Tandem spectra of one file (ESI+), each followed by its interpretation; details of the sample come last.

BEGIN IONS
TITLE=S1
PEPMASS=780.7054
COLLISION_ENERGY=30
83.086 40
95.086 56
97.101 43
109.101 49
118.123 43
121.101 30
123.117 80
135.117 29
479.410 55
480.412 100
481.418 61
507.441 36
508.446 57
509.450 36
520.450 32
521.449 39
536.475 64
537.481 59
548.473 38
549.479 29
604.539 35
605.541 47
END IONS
Best ion formula, uncertain: C48H94NO6+. Retention time: 20.1 min.

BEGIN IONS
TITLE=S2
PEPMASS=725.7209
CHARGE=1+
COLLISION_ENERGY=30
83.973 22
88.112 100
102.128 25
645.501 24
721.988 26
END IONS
Best ion formula, uncertain: C46H94NO4+. What was isolated is the M+1 isotope of that ion. Retention time: 20.2 min.

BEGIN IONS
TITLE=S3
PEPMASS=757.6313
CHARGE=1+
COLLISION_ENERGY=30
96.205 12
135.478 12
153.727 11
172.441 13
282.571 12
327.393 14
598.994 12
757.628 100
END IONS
Ion formula C46H86NaO6+; adduct and structure open. Another ion of the same compound would help confirm this. Retention time: 20.2 min.

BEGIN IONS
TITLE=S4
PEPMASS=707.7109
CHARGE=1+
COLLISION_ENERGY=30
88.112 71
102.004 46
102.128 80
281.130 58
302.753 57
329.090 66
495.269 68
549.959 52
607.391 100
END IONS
Best ion formula, uncertain: C46H92NO3+. What was isolated is the M+1 isotope of that ion. The spectrum may be mixed. Retention time: 20.2 min.

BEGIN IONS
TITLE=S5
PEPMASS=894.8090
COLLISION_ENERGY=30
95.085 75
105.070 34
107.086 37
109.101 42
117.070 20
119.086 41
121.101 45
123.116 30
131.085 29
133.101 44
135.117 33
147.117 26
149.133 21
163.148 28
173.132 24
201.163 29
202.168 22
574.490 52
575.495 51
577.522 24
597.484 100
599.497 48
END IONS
Best ion formula, uncertain: C55H108NO7+. The spectrum may be mixed. Retention time: 20.2 min.
Peak formulas, by exact mass: 95.085 C7H11+; 105.070 C8H9+; 107.086 C8H11+; 109.101 C8H13+; 117.070 C9H9+; 119.086 C9H11+; 121.101 C9H13+; 123.116 C9H15+; 131.085 C10H11+; 133.101 C10H13+; 135.117 C10H15+; 147.117 C11H15+; 149.133 C11H17+; 163.148 C12H19+; 173.132 C13H17+; 201.163 C15H21+

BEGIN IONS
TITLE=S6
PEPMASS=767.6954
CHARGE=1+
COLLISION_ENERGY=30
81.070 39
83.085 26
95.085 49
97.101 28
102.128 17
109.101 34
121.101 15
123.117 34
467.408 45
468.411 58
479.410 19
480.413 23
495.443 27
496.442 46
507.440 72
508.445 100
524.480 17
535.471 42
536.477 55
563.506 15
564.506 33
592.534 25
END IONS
Ion formula C47H92NO6+; adduct and structure open. Class: Glycerolipids. What was isolated is the M+1 isotope of that ion. Retention time: 20.3 min.

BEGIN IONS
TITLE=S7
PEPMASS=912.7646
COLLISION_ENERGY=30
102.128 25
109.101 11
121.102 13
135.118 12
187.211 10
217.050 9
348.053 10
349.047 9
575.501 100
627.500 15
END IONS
Best ion formula, uncertain: C55H103NNaO7+. Another ion of the same compound would help confirm this. The spectrum may be mixed. Retention time: 20.3 min.
Peak formulas, by exact mass: 102.128 C6H16N+; 109.101 C8H13+; 121.102 C9H13+; 217.050 C12H9O4+

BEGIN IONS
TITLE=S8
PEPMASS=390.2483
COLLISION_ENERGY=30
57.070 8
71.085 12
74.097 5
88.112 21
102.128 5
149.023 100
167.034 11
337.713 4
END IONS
By mass alone: 88.112 C5H14N+, 74.097 C4H12N+, 71.085 C5H11+, 57.070 C4H9+. The spectrum may be mixed. Retention time: 20.3 min.

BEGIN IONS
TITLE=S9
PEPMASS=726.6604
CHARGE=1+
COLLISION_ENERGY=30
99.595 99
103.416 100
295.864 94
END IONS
Ion formula C44H88NO6+; adduct and structure open. A better scan would help confirm this. Some main peaks are unassigned, so the spectrum may be mixed. Retention time: 20.3 min.

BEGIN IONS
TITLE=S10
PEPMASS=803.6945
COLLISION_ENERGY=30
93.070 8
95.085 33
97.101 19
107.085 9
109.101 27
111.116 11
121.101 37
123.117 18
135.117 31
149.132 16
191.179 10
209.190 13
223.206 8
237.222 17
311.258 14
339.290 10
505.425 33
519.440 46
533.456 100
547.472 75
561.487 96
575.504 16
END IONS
Best ion formula, uncertain: C50H92NO6+. Retention time: 20.3 min.

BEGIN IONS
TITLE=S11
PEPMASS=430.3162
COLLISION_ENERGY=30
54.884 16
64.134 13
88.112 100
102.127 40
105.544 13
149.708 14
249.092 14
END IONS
Best ion formula, uncertain: C23H44NO6+. Retention time: 20.3 min.
Peak formulas, by exact mass: 88.112 C5H14N+; 102.127 C6H16N+

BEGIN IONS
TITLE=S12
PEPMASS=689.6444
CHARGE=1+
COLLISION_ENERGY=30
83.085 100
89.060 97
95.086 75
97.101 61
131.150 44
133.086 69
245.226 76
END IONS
Best ion formula, uncertain: C45H85O4+. Retention time: 20.4 min.
Peak formulas, by exact mass: 83.085 C6H11+; 95.086 C7H11+; 97.101 C7H13+; 245.226 C18H29+

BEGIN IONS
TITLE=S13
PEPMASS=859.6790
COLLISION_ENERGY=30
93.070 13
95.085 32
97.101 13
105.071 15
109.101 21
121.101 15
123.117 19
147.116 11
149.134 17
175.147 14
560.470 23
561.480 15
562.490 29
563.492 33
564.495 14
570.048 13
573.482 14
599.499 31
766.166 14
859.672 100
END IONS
Ion formula C54H92NaO6+; adduct and structure open. Another ion of the same compound would help confirm this. The spectrum may be mixed. Retention time: 20.4 min.
Peak formulas, by exact mass: 93.070 C7H9+; 95.085 C7H11+; 97.101 C7H13+; 105.071 C8H9+; 109.101 C8H13+; 121.101 C9H13+; 123.117 C9H15+; 147.116 C11H15+; 175.147 C13H19+; 599.499 C37H68NaO4+; 859.672 C54H92NaO6+ (precursor)

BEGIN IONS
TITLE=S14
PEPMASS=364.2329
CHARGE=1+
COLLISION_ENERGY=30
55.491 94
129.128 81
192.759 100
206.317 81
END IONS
Best ion formula, uncertain: C17H34NO7+. Another ion of the same compound would help confirm this. Some main peaks are unassigned, so the spectrum may be mixed. Retention time: 20.4 min.

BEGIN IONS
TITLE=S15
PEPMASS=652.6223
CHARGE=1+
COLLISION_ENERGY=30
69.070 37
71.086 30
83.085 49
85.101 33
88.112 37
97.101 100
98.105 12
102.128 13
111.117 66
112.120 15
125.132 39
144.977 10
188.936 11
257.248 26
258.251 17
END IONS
Tentative formulas, best first: C41H82NO4+ (72% of fragment height). By mass alone: 125.132 C9H17+, 111.117 C8H15+, 102.128 C6H16N+, 97.101 C7H13+, 88.112 C5H14N+, 85.101 C6H13+, 83.085 C6H11+, 71.086 C5H11+, 69.070 C5H9+. Retention time: 20.4 min.

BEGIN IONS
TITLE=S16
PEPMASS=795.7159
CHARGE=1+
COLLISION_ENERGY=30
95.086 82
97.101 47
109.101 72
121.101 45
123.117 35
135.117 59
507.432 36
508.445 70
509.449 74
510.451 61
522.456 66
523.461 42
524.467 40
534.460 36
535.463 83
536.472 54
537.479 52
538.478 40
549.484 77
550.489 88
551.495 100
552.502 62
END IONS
Ion formula C48H95N2O6+; adduct and structure open. Another ion of the same compound would help confirm this. Retention time: 20.5 min.

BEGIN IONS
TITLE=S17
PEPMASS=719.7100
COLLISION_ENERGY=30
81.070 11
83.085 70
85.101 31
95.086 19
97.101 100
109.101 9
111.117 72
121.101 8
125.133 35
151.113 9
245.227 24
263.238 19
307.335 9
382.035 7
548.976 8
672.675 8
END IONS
By mass alone: 121.101 C9H13+, 111.117 C8H15+, 109.101 C8H13+, 97.101 C7H13+, 95.086 C7H11+, 85.101 C6H13+, 83.085 C6H11+, 81.070 C6H9+. Retention time: 20.5 min.

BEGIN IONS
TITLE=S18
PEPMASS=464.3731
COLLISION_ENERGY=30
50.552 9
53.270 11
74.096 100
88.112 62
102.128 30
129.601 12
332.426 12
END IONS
Ion formula C28H50NO4+; adduct and structure open. Retention time: 20.5 min.
Peak formulas, by exact mass: 74.096 C4H12N+; 88.112 C5H14N+; 102.128 C6H16N+

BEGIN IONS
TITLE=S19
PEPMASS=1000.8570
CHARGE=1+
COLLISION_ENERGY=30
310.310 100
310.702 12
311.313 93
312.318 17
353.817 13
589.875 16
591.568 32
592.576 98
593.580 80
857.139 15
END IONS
Best ion formula, uncertain: C59H117NO8P+. What was isolated is the M+2 isotope of that ion. Retention time: 20.5 min.

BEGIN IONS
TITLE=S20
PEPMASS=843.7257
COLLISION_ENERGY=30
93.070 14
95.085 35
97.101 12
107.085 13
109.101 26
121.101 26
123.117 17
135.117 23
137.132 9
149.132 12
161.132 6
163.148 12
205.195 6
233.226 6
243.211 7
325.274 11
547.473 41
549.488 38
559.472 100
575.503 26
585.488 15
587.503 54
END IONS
Best ion formula, uncertain: C53H96NO6+. Retention time: 20.6 min.

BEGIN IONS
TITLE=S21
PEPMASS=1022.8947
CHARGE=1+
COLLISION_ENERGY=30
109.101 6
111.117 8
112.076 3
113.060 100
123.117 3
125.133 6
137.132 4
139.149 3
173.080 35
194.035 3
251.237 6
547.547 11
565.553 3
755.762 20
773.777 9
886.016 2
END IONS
By mass alone: 173.080 C8H13O4+, 113.060 C6H9O2+, 109.101 C8H13+. Retention time: 20.6 min.

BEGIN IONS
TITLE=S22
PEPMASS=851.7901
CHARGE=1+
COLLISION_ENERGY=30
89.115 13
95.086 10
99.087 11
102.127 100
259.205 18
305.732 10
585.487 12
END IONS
Best ion formula, uncertain: C53H104NO6+. What was isolated is the M+1 isotope of that ion. Retention time: 20.6 min.

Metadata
Species: Caenorhabditis elegans
Mass spectrometer: Thermo Orbitrap ID-X Tribrid
Time: day 1 adult
Material: whole worms (day 1 adults)
Method: positive mode lipidomics, C18
Medium: NGM plates with OP50, 51 mM NaCl
Genotype: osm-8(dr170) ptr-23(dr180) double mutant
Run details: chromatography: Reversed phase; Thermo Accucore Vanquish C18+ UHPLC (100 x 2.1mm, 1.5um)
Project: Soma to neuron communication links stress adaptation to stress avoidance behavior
